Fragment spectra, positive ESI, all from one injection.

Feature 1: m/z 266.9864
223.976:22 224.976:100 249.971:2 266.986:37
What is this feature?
Likely inorganic or metal-containing ion. Retention time: 4756 s.

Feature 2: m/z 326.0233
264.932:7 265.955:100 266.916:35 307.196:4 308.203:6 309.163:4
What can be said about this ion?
Likely inorganic or metal-containing ion. This scan alone may not settle the call. Retention time: 4760 s.

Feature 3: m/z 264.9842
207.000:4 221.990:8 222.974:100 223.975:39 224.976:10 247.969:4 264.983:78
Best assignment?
Likely inorganic or metal-containing ion. Retention time: 4767 s.

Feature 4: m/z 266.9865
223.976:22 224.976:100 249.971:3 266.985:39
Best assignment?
Likely inorganic or metal-containing ion. Retention time: 4816 s.

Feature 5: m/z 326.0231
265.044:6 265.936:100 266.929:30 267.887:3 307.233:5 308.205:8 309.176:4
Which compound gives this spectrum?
Likely inorganic or metal-containing ion. This scan alone may not settle the call. Retention time: 4821 s.

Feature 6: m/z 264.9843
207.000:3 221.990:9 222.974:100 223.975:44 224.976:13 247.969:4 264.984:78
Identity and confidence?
Likely inorganic or metal-containing ion. Retention time: 4828 s.

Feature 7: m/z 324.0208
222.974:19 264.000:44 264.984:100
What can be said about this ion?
Candidate ion formulas, none certain: C10H14NO7S2+ 0.28. Precursor loses C2H4O2 to 264.000. Retention time: 4829 s.

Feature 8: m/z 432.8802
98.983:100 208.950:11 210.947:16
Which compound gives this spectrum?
Likely inorganic or metal-containing ion. Retention time: 4872 s.

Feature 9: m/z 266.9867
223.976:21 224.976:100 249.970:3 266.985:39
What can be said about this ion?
Likely inorganic or metal-containing ion. Retention time: 4878 s.

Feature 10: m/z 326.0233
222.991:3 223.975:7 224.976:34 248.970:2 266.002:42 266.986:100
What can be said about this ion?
Likely inorganic or metal-containing ion. Retention time: 4881 s.

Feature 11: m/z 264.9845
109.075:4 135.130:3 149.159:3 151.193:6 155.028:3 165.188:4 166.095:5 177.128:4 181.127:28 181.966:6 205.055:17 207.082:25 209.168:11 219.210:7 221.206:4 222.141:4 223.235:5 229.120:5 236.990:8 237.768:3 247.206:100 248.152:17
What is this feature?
Likely inorganic or metal-containing ion. This scan alone may not settle the call. Retention time: 4890 s.

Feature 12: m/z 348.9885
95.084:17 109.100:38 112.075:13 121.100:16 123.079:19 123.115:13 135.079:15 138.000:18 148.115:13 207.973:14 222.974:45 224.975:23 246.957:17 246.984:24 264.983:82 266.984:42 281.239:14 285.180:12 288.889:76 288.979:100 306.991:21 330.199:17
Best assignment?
Likely inorganic or metal-containing ion. Retention time: 4919 s.

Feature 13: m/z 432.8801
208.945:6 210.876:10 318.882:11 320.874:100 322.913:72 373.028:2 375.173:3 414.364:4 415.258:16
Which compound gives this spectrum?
Likely inorganic or metal-containing ion. Retention time: 4934 s.

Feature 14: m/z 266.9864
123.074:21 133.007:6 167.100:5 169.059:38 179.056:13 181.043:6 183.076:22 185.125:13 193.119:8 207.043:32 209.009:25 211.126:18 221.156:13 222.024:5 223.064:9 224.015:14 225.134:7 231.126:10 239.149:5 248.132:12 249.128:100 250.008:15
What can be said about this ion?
Likely inorganic or metal-containing ion. This scan alone may not settle the call. Retention time: 4939 s.

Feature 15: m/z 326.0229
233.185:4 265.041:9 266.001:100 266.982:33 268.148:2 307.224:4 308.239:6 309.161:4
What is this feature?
Likely inorganic or metal-containing ion. This scan alone may not settle the call. Retention time: 4943 s.

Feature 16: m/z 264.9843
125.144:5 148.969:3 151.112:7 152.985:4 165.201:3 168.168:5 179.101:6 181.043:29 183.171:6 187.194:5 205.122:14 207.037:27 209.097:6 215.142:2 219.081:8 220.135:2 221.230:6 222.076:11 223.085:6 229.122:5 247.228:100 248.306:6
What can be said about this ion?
Likely inorganic or metal-containing ion. This scan alone may not settle the call. Retention time: 4951 s.

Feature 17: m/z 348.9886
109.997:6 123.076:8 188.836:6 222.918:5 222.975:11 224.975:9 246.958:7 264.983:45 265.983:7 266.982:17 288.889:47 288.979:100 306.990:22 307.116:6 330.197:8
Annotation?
Likely inorganic or metal-containing ion. Retention time: 4977 s.

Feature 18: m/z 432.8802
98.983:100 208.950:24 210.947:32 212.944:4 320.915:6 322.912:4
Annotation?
Likely inorganic or metal-containing ion. Retention time: 4993 s.

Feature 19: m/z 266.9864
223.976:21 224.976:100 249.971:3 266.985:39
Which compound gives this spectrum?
Likely inorganic or metal-containing ion. Retention time: 5000 s.

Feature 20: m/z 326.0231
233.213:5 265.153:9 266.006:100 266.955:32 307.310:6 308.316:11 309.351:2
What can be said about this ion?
Likely inorganic or metal-containing ion. This scan alone may not settle the call. Retention time: 5004 s.

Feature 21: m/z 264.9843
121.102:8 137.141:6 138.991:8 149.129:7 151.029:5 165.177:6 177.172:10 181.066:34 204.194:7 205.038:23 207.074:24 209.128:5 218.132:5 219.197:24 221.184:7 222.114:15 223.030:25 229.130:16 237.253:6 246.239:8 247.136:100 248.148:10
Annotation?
Likely inorganic or metal-containing ion. This scan alone may not settle the call. Retention time: 5012 s.

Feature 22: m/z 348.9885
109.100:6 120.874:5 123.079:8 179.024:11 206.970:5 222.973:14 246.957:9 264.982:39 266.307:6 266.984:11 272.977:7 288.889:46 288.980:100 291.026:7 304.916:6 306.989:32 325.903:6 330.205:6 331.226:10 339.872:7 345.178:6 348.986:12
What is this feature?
Likely inorganic or metal-containing ion. Retention time: 5039 s.

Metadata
Organism: Homo sapiens
Mass spectrometer: LTQ Orbitrap Velos
Study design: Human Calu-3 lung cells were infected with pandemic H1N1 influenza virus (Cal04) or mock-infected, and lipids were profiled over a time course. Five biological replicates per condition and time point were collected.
Material: cultured lung cells, lipid extract
Strain: Calu-3
Time: 24 h
Treatment: mock infection
Extract: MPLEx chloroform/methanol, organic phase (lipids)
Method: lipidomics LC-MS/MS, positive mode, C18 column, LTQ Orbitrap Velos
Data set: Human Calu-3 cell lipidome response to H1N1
Keywords: omics, lipidomics, H7N9
